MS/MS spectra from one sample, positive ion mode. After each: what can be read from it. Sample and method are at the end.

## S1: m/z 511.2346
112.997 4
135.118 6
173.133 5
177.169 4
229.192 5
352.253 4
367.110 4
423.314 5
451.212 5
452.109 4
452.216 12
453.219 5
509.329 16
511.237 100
Precursor loses C2H4O2 to 451.212. Small ions: 173.133 C13H17+. No formula scored well. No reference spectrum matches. Eluted at 9.6 min.

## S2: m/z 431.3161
147.118 15
151.077 9
159.116 9 C12H15+
161.133 37 C12H17+
253.195 37 C19H25+
254.196 21
271.204 100 C19H27O+
272.209 21
273.218 9
283.243 9 C21H31+
289.215 40 C19H29O2+
355.265 9
397.305 9
413.304 15 C27H41O3+ (loss of H2O)
C27H43O4+; most likely C27H42O4 as [M+H]+. No structure assigned. Eluted at 10.3 min.
Candidates for C27H42O4 [M+H]+, with the chance of each: 1beta-Hydroxycrabbogenin, C=C1CCC2(OC1)OC1CC3C4CCC5CC(O)CC(O)C5(C)C4CCC3(C)C1C2C: 12%; CC1C2C(CC3C4CCC5CC(O)CCC5(C)C4C=CC32C)OC12CCC(C)(O)CO2: 5%; Nuatigenin, CC1C2C(CC3C4CC=C5CC(O)CCC5(C)C4CCC32C)OC12CCC(C)(CO)O2: 4%; something else: 79%

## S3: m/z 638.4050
134.060 78 C8H8NO+
135.064 22
135.114 12
152.071 100 C8H10NO2+
153.070 11 C12H9+
165.087 10
175.145 9
207.098 9
317.208 14
343.224 30 C22H31O3+
344.238 9 C25H30N+
345.246 9
469.335 10 C33H43NO+•
638.407 12 C38H56NO7+ (precursor)
Best ion formula, uncertain: C38H56NO7+. Eluted at 9.4 min.

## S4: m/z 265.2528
93.073 34
95.087 59
97.065 29 C6H9O+
107.084 67 C8H11+
109.101 62 C8H13+
111.081 25 C7H11O+
121.102 42 C9H13+
135.117 100 C10H15+
149.132 93 C11H17+
163.148 67 C12H19+
165.165 26
191.181 28
247.240 73 C18H31+ (loss of H2O)
265.254 31 C18H33O+ (precursor)
Likely the lipid FA 18:1 (C18H34O2, [M+H-H2O]+). Eluted at 10.4 min.

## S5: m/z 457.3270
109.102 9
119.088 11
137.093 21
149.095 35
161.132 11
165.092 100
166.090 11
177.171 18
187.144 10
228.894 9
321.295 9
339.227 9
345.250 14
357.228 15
Best ion formula, uncertain: C29H45O4+. This scan alone may not settle the call. Eluted at 10.5 min.

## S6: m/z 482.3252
145.102 38 C11H13+
149.096 17 C10H13O+
149.130 19
161.132 19 C12H17+
163.149 16 C12H19+
165.091 73 C10H13O2+
199.143 29
205.113 15
309.256 100 C23H33+
310.261 26
337.258 29
338.255 18
355.260 35
373.268 14
Best ion formula, uncertain: C30H44NO4+. Likely class: Steroids and steroid derivatives. This scan alone may not settle the call. Eluted at 9.1 min.

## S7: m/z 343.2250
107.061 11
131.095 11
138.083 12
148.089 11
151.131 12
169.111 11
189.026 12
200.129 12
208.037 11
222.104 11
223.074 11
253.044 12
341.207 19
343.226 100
Best ion formula, uncertain: C20H32NaO3+. This ion alone may not settle the call. Much of the strong signal is not assigned to this ion. Eluted at 9.3 min.

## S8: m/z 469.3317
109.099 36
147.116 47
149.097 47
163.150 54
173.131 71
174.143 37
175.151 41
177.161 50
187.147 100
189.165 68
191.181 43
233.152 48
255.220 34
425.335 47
Ion formula C30H45O4+; adduct and structure open. Much of the strong signal is not assigned to this ion. Eluted at 9.5 min.

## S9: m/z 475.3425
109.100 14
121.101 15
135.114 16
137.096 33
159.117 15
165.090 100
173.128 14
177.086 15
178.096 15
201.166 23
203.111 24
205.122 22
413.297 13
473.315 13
Best ion formula, uncertain: C29H47O5+. This scan alone may not settle the call. Much of the strong signal is not assigned to this ion. Eluted at 9.4 min.

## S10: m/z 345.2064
91.057 32
147.082 27
159.079 22 C11H11O+
187.075 44 C12H11O2+
193.121 100 C12H17O2+
196.091 22
217.123 23 C14H17O2+
229.125 25
231.137 25 C15H19O2+
233.152 31 C15H21O2+
285.152 29
299.202 50 C20H27O2+ (loss of CH2O2)
300.203 28
327.195 42 C21H27O3+ (loss of H2O)
Likely 11-Nor-9-carboxy-.DELTA.9-THC, CCCCCc1cc(O)c2c(c1)OC(C)(C)C1CCC(C(=O)O)=CC21 or a close isomer (C21H28O4, [M+H]+). Eluted at 9.6 min.
Candidates for C21H28O4 [M+H]+, with the chance of each: 11-Nor-9-carboxy-.DELTA.9-THC, CCCCCc1cc(O)c2c(c1)OC(C)(C)C1CCC(C(=O)O)=CC21: 39%; C=C(C)C1CCC(C(=O)O)=CC1c1c(O)cc(CCCCC)cc1O: 14%; something else: 47%

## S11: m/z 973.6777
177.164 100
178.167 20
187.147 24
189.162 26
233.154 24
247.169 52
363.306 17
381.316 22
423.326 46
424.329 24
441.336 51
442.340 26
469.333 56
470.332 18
No formula scored well. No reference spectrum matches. Eluted at 9.6 min.

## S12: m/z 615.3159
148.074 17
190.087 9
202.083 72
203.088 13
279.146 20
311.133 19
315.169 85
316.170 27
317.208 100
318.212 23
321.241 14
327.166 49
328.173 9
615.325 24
C33H44N4NaO6+; most likely C33H44N4O6 as [M+Na]+. No structure assigned. Likely class: Tetrapyrroles and derivatives. This scan alone may not settle the call. Eluted at 9.7 min.
Candidates for C33H44N4O6 [M+Na]+, with the chance of each: C=CC1=C(C)C(Cc2[nH]c(CC3=C(CCC(=O)O)C(C)C(=CC4NC(=O)C(C)C4CC)N3)c(CCC(=O)O)c2C)NC1=O: 13%; something else: 87%

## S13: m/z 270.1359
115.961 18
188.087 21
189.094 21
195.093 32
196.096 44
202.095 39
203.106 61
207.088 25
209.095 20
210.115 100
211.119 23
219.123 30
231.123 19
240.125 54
Precursor loses CH2O to 240.125, C2H4O2 to 210.115. No formula scored well. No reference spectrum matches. Eluted at 10.1 min.

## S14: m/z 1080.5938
99.043 20 C5H7O2+
141.053 17
155.067 40
156.074 11
173.078 14
191.093 12 C9H11N4O+
199.099 26
213.110 13
254.903 12
267.210 12
279.141 12
332.338 12 C17H42N5O+
651.469 14
1080.593 100 C56H83N9NaO9S+ (precursor)
C56H83N9NaO9S+; most likely C56H83N9O9S as [M+Na]+. No structure assigned. This ion alone may not settle the call. Eluted at 9.9 min.

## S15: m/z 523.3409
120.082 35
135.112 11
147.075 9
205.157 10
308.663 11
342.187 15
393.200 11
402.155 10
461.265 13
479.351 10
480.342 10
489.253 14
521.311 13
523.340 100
Precursor loses CO2 to 479.351. Small ions: 147.075 C5H11N2O3+, 135.112 C5H15N2O2+, 120.082 C8H10N+. Often a marker: 120.082 (phenylalanine immonium); isomers are possible. No formula scored well. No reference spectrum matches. Eluted at 10.2 min.

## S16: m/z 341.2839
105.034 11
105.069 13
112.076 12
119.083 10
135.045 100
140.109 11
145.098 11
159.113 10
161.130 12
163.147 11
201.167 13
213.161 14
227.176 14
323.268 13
Ion formula C24H37O+; adduct and structure open. This scan alone may not settle the call. Much of the strong signal is not assigned to this ion. Eluted at 9.9 min.

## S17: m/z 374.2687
95.082 7
107.048 8 C7H7O+
107.085 6 C8H11+
123.044 100 C7H7O2+
131.053 6
137.061 12 C8H9O2+
147.079 6 C10H11O+
149.060 10 C9H9O2+
163.073 23
171.117 7 C13H15+
191.111 6
301.182 11
302.169 6
374.270 50 C23H36NO3+ (precursor)
Best ion formula, uncertain: C23H36NO3+. This scan alone may not settle the call. Eluted at 9.3 min.

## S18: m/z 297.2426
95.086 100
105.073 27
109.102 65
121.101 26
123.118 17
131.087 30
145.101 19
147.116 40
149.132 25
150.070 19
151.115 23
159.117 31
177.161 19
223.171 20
Ion formula C18H33O3+; adduct and structure open. Much of the strong signal is not assigned to this ion. Eluted at 9.2 min.

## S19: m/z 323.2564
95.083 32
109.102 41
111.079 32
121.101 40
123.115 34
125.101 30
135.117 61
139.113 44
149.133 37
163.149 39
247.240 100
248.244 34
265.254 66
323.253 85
Small ions: 163.149 C12H19+, 149.133 C11H17+, 135.117 C10H15+, 121.101 C9H13+, 109.102 C8H13+. Ranked ion formulas (unconfirmed): C20H35O3+ (score 0.36, explains 51%). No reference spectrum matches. Eluted at 10.4 min.

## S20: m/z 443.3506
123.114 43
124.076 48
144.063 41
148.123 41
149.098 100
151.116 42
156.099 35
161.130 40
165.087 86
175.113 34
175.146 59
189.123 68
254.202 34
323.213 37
Best ion formula, uncertain: C29H47O3+. Much of the strong signal is not assigned to this ion. Eluted at 9.2 min.

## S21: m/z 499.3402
141.089 4 C6H14NaO2+
165.091 8 C10H13O2+
171.117 3 C13H15+
327.230 4
335.254 12 C19H36NaO3+
336.260 10
337.255 3
449.258 4
455.331 5
480.331 3
481.329 44 C29H46NaO4+ (loss of H2O)
482.333 11
483.333 5
499.339 100 C29H48NaO5+ (precursor)
C29H48NaO5+; most likely C29H48O5 as [M+Na]+. No structure assigned. Likely class: Prenol lipids. This scan alone may not settle the call. Eluted at 10.3 min.
Candidates for C29H48O5 [M+Na]+, with the chance of each: CC1=C(C)C(=O)C(CCC(C)(O)CCCC(C)CCCC(C)CCCC(C)C(=O)O)=C(C)C1=O: 18%; Cc1c(C)c2c(c(C)c1O)CCC(C)(CCCC(C)CCCC(C)(O)CCCC(C)C(=O)O)O2 (in silico): 13%; something else: 69%

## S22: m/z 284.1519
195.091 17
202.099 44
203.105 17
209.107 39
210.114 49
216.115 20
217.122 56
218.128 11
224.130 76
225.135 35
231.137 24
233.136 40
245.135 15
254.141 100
Precursor loses CH2O to 254.141, C2H4O2 to 224.130. No formula scored well. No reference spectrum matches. Eluted at 10.6 min.

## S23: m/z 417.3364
137.060 100 C8H9O2+
137.129 6
138.062 10
149.096 6 C10H13O+
151.077 5
161.064 4
165.090 6 C10H13O2+
177.092 9 C11H13O2+
189.091 9 C12H13O2+
191.107 9 C12H15O2+
203.105 5 C13H15O2+
205.123 5 C13H17O2+
207.101 12 C12H15O3+
321.213 4
Best ion formula, uncertain: C27H45O3+. Eluted at 10.5 min.

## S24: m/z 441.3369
133.101 46 C10H13+
145.100 38 C11H13+
147.116 52 C11H15+
149.099 30
159.117 100 C12H15+
161.131 31 C12H17+
163.149 31 C12H19+
173.131 35 C13H17+
175.148 56 C13H19+
177.164 28 C13H21+
187.147 72 C14H19+
188.152 30
189.163 35 C14H21+
247.165 28
Best ion formula, uncertain: C29H45O3+. Eluted at 9.6 min.

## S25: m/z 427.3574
135.078 2
137.095 6 C9H13O+
137.131 3
149.131 2
163.076 5 C10H11O2+
165.091 100 C10H13O2+
166.094 11
167.098 3
177.093 3
205.122 10 C13H17O2+
Best ion formula, uncertain: C29H47O2+. This scan alone may not settle the call. Eluted at 10.6 min.

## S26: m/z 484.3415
147.117 55 C11H15+
159.116 43 C12H15+
163.147 52 C12H19+
173.134 100
175.146 56
177.163 48 C13H21+
187.149 97 C14H19+
189.162 69 C14H21+
215.179 48 C16H23+
219.136 40 C14H19O2+
233.154 88 C15H21O2+
247.170 68 C16H23O2+
339.268 48 C24H35O+
381.316 41 C27H41O+
C30H46NO4+; most likely C30H45NO4 as [M+H]+. No structure assigned. Likely class: Steroids and steroid derivatives. This scan alone may not settle the call. Eluted at 9.6 min.
Candidates for C30H45NO4 [M+H]+, with the chance of each: CC(CCC(=O)Nc1ccccc1O)C1CCC2C3CCC4CC(O)CCC4(C)C3CC(O)C12C (in silico): 14%; CC(CCC(=O)Nc1ccc(O)cc1)C1CCC2C3CCC4CC(O)CCC4(C)C3CC(O)C12C (in silico): 3%; something else: 83%

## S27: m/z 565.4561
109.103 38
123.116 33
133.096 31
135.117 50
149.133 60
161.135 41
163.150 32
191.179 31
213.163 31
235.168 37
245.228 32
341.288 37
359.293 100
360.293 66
Small ions: 149.133 C11H17+, 135.117 C10H15+, 133.096 C5H13N2O2+. No formula scored well. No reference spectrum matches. Eluted at 10.1 min.

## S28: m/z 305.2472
107.087 20
119.085 28 C9H11+
131.086 22 C10H11+
133.100 58 C10H13+
135.115 18
145.100 36
147.115 27
159.117 34 C12H15+
171.118 21
201.163 100 C15H21+
269.226 48 C20H29+ (loss of 2 H2O)
287.235 49 C20H31O+ (loss of H2O)
288.237 21
305.243 17
C20H33O2+; most likely C20H32O2 as [M+H]+. No structure assigned. Eluted at 10.5 min.

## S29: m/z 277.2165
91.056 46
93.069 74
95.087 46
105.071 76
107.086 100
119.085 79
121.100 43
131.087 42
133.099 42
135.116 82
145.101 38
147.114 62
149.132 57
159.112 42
Ion formula C18H29O2+; adduct and structure open. Eluted at 9.5 min.

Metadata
The study covers: Homo sapiens, Rattus norvegicus
Acquired on: maXis
Preparation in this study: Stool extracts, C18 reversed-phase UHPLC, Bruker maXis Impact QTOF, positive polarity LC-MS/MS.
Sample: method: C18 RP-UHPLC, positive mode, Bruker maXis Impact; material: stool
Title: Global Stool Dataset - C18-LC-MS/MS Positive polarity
